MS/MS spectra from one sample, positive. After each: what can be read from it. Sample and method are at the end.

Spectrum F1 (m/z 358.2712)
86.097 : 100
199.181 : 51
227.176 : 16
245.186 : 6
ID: Likely formula C18H35N3O4 ([M+H]+, ion C18H36N3O4+). Estimated probability 0.99. It comes off at 2.7 min.
Chance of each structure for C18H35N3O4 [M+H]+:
- Leu-leu-leu, CC(C)CC(N)C(=O)NC(CC(C)C)C(=O)NC(CC(C)C)C(=O)O 15%
- Ile-Ile-Ile, CCC(C)C(N)C(=O)NC(C(=O)NC(C(=O)O)C(C)CC)C(C)CC 4%
- none of these 81%
Annotated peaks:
- 86.097 C5H12N+
- 199.181 C11H23N2O+ loss of C7H13NO3
- 227.176 C12H23N2O2+ loss of C6H13NO2
- 245.186 C12H25N2O3+ loss of C6H11NO

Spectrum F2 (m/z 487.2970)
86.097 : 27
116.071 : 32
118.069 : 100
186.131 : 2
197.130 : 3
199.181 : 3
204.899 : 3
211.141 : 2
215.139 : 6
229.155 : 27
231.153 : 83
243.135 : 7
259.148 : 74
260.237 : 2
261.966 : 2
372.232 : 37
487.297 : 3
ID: Small ions: 116.071 C5H10NO2+, 86.097 C5H12N+. Commonly read as 86.097 (leucine or isoleucine immonium), though other structures fit. It comes off at 2.9 min.

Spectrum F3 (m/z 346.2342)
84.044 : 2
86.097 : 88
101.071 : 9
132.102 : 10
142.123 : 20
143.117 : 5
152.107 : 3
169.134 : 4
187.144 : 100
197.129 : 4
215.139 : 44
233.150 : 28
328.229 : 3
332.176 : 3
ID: [M+H]+ of C16H31N3O5; a weak lead is Thr-Leu-Ile, CCC(C)C(NC(=O)C(CC(C)C)NC(=O)C(N)C(C)O)C(=O)O or something close to it. Likely class: Polypeptides. Estimated probability 0.52. It comes off at 2.4 min.
Chance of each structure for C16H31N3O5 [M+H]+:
- Thr-Ile-Ile, CCC(C)C(NC(=O)C(NC(=O)C(N)C(C)O)C(C)CC)C(=O)O 13%
- Thr-Ile-Leu, CCC(C)C(NC(=O)C(N)C(C)O)C(=O)NC(CC(C)C)C(=O)O 7%
- Thr-Leu-Ile, CCC(C)C(NC(=O)C(CC(C)C)NC(=O)C(N)C(C)O)C(=O)O 5%
- none of these 75%
Annotated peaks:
- 86.097 C5H12N+
- 101.071 C4H9N2O+
- 132.102 C6H14NO2+
- 142.123 C8H16NO+
- 143.117 C7H15N2O+
- 169.134 C9H17N2O+ loss of C7H15NO4
- 187.144 C9H19N2O2+ loss of C7H13NO3
- 215.139 C10H19N2O3+ loss of C6H13NO2
- 233.150 C10H21N2O4+ loss of C6H11NO

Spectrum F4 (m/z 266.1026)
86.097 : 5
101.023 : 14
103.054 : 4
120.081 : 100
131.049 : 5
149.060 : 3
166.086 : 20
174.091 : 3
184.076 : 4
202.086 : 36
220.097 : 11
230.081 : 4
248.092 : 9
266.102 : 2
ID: [M+H]+ of C13H15NO5, probably N-succinyl-phenylalanine, O=C(O)CCC(=O)NC(Cc1ccccc1)C(=O)O. Likely class: Carboxylic acids and derivatives. Estimated probability 0.74. It comes off at 2.3 min.
Chance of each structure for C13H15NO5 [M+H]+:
- N-succinyl-phenylalanine, O=C(O)CCC(=O)NC(Cc1ccccc1)C(=O)O 74%
- none of these 26%
Annotated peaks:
- 86.097 C5H12N+ loss of C8H4O5
- 101.023 C4H5O3+ (piece *C(=O)CCC(=O)O)
- 120.081 C8H10N+ phenylalanine immonium
- 131.049 C9H7O+ loss of C4H9NO4
- 166.086 C9H12NO2+ (piece *NC(Cc1ccccc1)C(=O)O)
- 202.086 C12H12NO2+ loss of CH2O2 + H2O
- 220.097 C12H14NO3+ loss of CH2O2
- 248.092 C13H14NO4+ loss of H2O
- 266.102 precursor

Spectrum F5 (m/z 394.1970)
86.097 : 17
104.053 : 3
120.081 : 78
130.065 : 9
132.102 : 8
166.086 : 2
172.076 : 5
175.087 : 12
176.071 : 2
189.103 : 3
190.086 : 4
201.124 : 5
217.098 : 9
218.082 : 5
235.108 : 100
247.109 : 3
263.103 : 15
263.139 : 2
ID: Likely formula C19H27N3O6 ([M+H]+, ion C19H28N3O6+). Estimated probability 0.99. It comes off at 2.6 min.
Chance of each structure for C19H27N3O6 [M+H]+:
- Asp-Phe-Leu, CC(C)CC(NC(=O)C(Cc1ccccc1)NC(=O)C(N)CC(=O)O)C(=O)O 30%
- Asp-Phe-Ile, CCC(C)C(NC(=O)C(Cc1ccccc1)NC(=O)C(N)CC(=O)O)C(=O)O 18%
- none of these 52%
Annotated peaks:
- 86.097 C5H12N+
- 120.081 C8H10N+
- 130.065 C9H8N+
- 132.102 C6H14NO2+
- 172.076 C11H10NO+
- 175.087 C10H11N2O+
- 201.124 C9H17N2O3+ loss of C10H11NO3
- 217.098 C12H13N2O2+ loss of C7H15NO4
- 218.082 C12H12NO3+ loss of C7H16N2O3
- 235.108 C12H15N2O3+ loss of C7H13NO3
- 263.103 C13H15N2O4+ loss of C6H13NO2

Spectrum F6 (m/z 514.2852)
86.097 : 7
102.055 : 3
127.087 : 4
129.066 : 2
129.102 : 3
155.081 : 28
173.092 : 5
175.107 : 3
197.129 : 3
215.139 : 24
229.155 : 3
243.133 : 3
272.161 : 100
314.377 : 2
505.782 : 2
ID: Best ion formula, uncertain: C23H40N5O8+. This scan alone may not settle the call. Estimated probability 0.80. It comes off at 2.3 min.
Annotated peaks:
- 86.097 C5H12N+
- 127.087 C6H11N2O+
- 155.081 C7H11N2O2+
- 173.092 C7H13N2O3+
- 215.139 C10H19N2O3+
- 272.161 C12H22N3O4+

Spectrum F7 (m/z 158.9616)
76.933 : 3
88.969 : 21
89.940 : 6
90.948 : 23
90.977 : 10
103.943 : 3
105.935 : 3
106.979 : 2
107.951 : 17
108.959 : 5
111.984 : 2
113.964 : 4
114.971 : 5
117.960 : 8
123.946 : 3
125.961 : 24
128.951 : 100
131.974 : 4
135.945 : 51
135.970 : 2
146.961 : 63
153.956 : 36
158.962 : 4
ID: Likely inorganic or metal-containing ion. Estimated probability 0.80. It comes off at 2.4 min.

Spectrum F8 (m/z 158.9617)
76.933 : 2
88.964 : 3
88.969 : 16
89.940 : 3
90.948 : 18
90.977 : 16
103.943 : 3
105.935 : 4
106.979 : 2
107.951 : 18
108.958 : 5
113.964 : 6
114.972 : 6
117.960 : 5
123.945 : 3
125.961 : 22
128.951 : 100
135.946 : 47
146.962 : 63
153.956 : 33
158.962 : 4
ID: Likely inorganic or metal-containing ion. Estimated probability 0.80. It comes off at 2.9 min.

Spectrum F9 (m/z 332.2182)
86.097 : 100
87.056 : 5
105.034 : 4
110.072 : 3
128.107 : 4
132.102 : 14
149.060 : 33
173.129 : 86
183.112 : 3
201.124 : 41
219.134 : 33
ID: [M+H]+ of C15H29N3O5; a weak lead is Leu-Ser-Ile, CCC(C)C(NC(=O)C(CO)NC(=O)C(N)CC(C)C)C(=O)O or something close to it. Estimated probability 0.51. It comes off at 2.4 min.
Chance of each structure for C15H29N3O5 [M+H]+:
- Ile-Ser-Ile, CCC(C)C(N)C(=O)NC(CO)C(=O)NC(C(=O)O)C(C)CC 11%
- Leu-Ser-Leu, CC(C)CC(N)C(=O)NC(CO)C(=O)NC(CC(C)C)C(=O)O 6%
- Ile-Ser-Leu, CCC(C)C(N)C(=O)NC(CO)C(=O)NC(CC(C)C)C(=O)O 4%
- Leu-Ser-Ile, CCC(C)C(NC(=O)C(CO)NC(=O)C(N)CC(C)C)C(=O)O 4%
- none of these 75%
Annotated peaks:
- 86.097 C5H12N+
- 87.056 C3H7N2O+
- 128.107 C7H14NO+
- 132.102 C6H14NO2+
- 149.060 C9H9O2+ loss of C6H21N3O3
- 173.129 C8H17N2O2+ loss of C7H13NO3
- 201.124 C9H17N2O3+ loss of C6H13NO2
- 219.134 C9H19N2O4+ loss of C6H11NO

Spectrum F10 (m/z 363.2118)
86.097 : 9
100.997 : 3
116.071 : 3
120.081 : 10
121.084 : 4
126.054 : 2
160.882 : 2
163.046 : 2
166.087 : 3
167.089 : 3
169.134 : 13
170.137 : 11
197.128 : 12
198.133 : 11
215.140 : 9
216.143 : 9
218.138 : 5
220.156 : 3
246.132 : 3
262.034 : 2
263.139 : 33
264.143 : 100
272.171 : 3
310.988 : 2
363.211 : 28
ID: Small ions: 169.134 C9H17N2O+, 120.081 C8H10N+, 86.097 C5H12N+. It comes off at 2.3 min.

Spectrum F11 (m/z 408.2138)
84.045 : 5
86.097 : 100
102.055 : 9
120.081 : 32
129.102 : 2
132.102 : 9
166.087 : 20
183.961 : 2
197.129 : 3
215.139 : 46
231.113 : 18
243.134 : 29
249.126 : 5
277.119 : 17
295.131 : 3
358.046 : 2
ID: [M+H]+ of C20H29N3O6; a weak lead is Ile-Glu-Phe, CCC(C)C(N)C(=O)NC(CCC(=O)O)C(=O)NC(Cc1ccccc1)C(=O)O or something close to it. Estimated probability 0.53. It comes off at 2.5 min.
Chance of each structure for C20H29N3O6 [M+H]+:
- Ile-Glu-Phe, CCC(C)C(N)C(=O)NC(CCC(=O)O)C(=O)NC(Cc1ccccc1)C(=O)O 34%
- Leu-Glu-Phe, CC(C)CC(N)C(=O)NC(CCC(=O)O)C(=O)NC(Cc1ccccc1)C(=O)O 9%
- Glu-Ile-Phe, CCC(C)C(NC(=O)C(N)CCC(=O)O)C(=O)NC(Cc1ccccc1)C(=O)O 4%
- none of these 53%
Annotated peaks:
- 84.045 C4H6NO+
- 86.097 C5H12N+
- 102.055 C4H8NO2+
- 120.081 C8H10N+
- 132.102 C6H14NO2+
- 166.087 C9H12NO2+
- 215.139 C10H19N2O3+ loss of C10H11NO3
- 231.113 C13H15N2O2+ loss of C7H15NO4
- 243.134 C11H19N2O4+ loss of C9H11NO2
- 277.119 C14H17N2O4+ loss of C6H13NO2

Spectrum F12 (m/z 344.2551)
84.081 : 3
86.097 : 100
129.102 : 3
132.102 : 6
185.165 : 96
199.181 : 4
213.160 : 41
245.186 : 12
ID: [M+H]+ of C17H33N3O4; a weak lead is Val-Leu-Ile, CCC(C)C(NC(=O)C(CC(C)C)NC(=O)C(N)C(C)C)C(=O)O or something close to it. Likely class: Polypeptides. Estimated probability 0.51. It comes off at 2.6 min.
Annotated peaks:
- 86.097 C5H12N+
- 132.102 C6H14NO2+
- 185.165 C10H21N2O+ loss of C7H13NO3
- 213.160 C11H21N2O2+ loss of C6H13NO2
- 245.186 C12H25N2O3+ loss of C5H9NO

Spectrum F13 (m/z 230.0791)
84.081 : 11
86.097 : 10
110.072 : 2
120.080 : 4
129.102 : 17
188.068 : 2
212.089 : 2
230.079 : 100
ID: Ion formula C11H13NNaO3+; adduct and structure open. It comes off at 2.3 min.

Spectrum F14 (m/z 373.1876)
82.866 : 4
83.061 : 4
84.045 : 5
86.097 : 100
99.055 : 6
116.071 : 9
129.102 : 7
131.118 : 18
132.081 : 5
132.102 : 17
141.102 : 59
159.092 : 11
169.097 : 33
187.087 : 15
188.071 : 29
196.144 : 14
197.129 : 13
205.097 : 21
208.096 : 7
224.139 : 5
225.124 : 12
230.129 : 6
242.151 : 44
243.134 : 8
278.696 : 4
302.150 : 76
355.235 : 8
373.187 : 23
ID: [M+H]+ of C19H24N4O4; probably CC(N)C(=O)N1CCCC1C(=O)NC(Cc1c[nH]c2ccccc12)C(=O)O or a near isomer. Estimated probability 0.72. It comes off at 2.3 min.
Chance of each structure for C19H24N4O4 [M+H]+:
- CC(N)C(=O)N1CCCC1C(=O)NC(Cc1c[nH]c2ccccc12)C(=O)O 72%
- none of these 28%
Annotated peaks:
- 84.045 C4H6NO+
- 86.097 C5H12N+
- 99.055 C4H7N2O+
- 116.071 C5H10NO2+
- 129.102 C6H13N2O+
- 131.118 C6H15N2O+
- 132.081 C9H10N+
- 132.102 C6H14NO2+
- 141.102 C7H13N2O+
- 159.092 C10H11N2+
- 169.097 C8H13N2O2+
- 187.087 C11H11N2O+ loss of C8H14N2O3
- 188.071 C11H10NO2+ loss of C8H15N3O2
- 196.144 C10H18N3O+ loss of C9H7NO3
- 197.129 C10H17N2O2+ loss of C9H8N2O2
- 205.097 C11H13N2O2+ loss of C8H12N2O2
- 224.139 C11H18N3O2+ loss of C8H7NO2
- 225.124 C11H17N2O3+ loss of C8H8N2O
- 230.129 C13H16N3O+ loss of C6H9NO3
- 242.151 C11H20N3O3+ loss of C8H5NO
- 243.134 C11H19N2O4+ loss of C8H6N2
- 302.150 C16H20N3O3+ loss of C3H5NO
- 373.187 precursor

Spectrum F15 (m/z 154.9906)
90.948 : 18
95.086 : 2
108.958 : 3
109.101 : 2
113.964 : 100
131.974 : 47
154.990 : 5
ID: Reads as iron adduct ion (FeC4H7N2O+). Estimated probability 0.92. It comes off at 2.6 min.

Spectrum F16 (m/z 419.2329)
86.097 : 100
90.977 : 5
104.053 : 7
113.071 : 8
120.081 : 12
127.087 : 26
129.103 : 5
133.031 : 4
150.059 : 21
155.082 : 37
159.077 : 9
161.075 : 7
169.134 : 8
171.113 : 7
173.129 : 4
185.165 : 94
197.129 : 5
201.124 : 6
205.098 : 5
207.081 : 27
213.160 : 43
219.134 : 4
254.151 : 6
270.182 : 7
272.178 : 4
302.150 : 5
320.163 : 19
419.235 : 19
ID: Likely formula C18H34N4O5S ([M+H]+, ion C18H35N4O5S+). Estimated probability 0.86. It comes off at 2.4 min.
Annotated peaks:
- 86.097 C5H12N+
- 104.053 C4H10NS+
- 113.071 C5H9N2O+
- 120.081 C8H10N+
- 127.087 C6H11N2O+
- 129.103 C6H13N2O+
- 150.059 C5H12NO2S+
- 155.082 C7H11N2O2+
- 159.077 C6H11N2O3+
- 161.075 C6H13N2OS+
- 169.134 C9H17N2O+
- 171.113 C8H15N2O2+
- 185.165 C10H21N2O+
- 197.129 C10H17N2O2+
- 201.124 C9H17N2O3+
- 205.098 C11H13N2O2+
- 213.160 C11H21N2O2+
- 219.134 C9H19N2O4+
- 254.151 C12H20N3O3+ loss of C6H15NO2S
- 270.182 C13H24N3O3+ loss of C5H11NO2S
- 320.163 C13H26N3O4S+ loss of C5H9NO
- 419.235 precursor

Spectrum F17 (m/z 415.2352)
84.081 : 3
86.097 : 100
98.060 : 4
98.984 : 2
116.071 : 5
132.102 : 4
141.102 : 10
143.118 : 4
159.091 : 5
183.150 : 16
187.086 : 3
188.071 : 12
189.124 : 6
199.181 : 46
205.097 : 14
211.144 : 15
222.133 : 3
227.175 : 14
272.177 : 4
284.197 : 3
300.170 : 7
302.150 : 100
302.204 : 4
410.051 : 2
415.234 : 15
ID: [M+H]+ of C22H30N4O4; a weak lead is CC(C)CC(N)C(=O)N1CCCC1C(=O)NC(Cc1c[nH]c2ccccc12)C(=O)O or something close to it. Likely class: Carboxylic acids and derivatives. Estimated probability 0.52. It comes off at 2.8 min.
Chance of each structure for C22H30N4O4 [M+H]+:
- CC(C)CC(N)C(=O)N1CCCC1C(=O)NC(Cc1c[nH]c2ccccc12)C(=O)O 25%
- CCC(C)C(N)C(=O)N1CCCC1C(=O)NC(Cc1c[nH]c2ccccc12)C(=O)O 18%
- none of these 57%
Annotated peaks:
- 86.097 C5H12N+
- 116.071 C5H10NO2+
- 132.102 C6H14NO2+
- 141.102 C7H13N2O+
- 159.091 C10H11N2+
- 183.150 C10H19N2O+
- 188.071 C11H10NO2+
- 189.124 C8H17N2O3+
- 199.181 C11H23N2O+
- 205.097 C11H13N2O2+
- 211.144 C11H19N2O2+
- 227.175 C12H23N2O2+ loss of C10H8N2O2
- 300.170 C17H22N3O2+ loss of C5H9NO2
- 302.150 C16H20N3O3+ loss of C6H11NO
- 415.234 precursor

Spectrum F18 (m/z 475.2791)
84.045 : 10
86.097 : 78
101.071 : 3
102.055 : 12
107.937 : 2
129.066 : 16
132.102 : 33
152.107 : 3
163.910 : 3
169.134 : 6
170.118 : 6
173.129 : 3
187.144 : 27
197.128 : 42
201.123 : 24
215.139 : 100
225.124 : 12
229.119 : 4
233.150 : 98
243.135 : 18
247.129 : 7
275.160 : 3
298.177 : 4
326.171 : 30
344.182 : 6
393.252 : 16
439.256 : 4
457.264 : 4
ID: Best ion formula, uncertain: C21H39N4O8+. This ion alone may not settle the call. Estimated probability 0.64. It comes off at 2.5 min.
Annotated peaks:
- 84.045 C4H6NO+
- 86.097 C5H12N+
- 102.055 C4H8NO2+
- 129.066 C5H9N2O2+
- 132.102 C6H14NO2+
- 169.134 C9H17N2O+
- 170.118 C9H16NO2+
- 187.144 C9H19N2O2+
- 197.128 C10H17N2O2+
- 201.123 C9H17N2O3+
- 215.139 C10H19N2O3+
- 225.124 C11H17N2O3+
- 233.150 C10H21N2O4+
- 243.135 C11H19N2O4+
- 247.129 C10H19N2O5+
- 298.177 C14H24N3O4+ loss of C7H15NO4
- 326.171 C15H24N3O5+ loss of C6H15NO3
- 344.182 C15H26N3O6+ loss of C6H13NO2
- 393.252 C20H33N4O4+ loss of CH6O4

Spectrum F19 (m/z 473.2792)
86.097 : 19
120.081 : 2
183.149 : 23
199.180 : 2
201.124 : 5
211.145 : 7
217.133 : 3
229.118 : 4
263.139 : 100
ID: Likely formula C25H36N4O5 ([M+H]+, ion C25H37N4O5+). Likely class: Polypeptides. This scan alone may not settle the call. Estimated probability 0.90. It comes off at 2.8 min.
Chance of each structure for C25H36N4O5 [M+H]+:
- CCC(C)C(NC(=O)C1CCCN1)C(=O)N1CCCC1C(=O)NC(Cc1ccccc1)C(=O)O (in silico) 11%
- CC(C)CC(NC(=O)C1CCCN1)C(=O)N1CCCC1C(=O)NC(Cc1ccccc1)C(=O)O (in silico) 3%
- none of these 86%
Annotated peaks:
- 86.097 C5H12N+
- 183.149 C10H19N2O+
- 201.124 C9H17N2O3+
- 211.145 C11H19N2O2+
- 229.118 C10H17N2O4+
- 263.139 C14H19N2O3+

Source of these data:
Species: Bacillus subtilis
MS platform: Q Exactive
Study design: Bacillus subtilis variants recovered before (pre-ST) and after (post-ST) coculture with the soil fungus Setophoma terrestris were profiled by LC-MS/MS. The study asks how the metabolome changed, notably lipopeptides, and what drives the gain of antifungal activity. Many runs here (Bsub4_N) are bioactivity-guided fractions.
Study: Bacillus-Fungus interaction IV
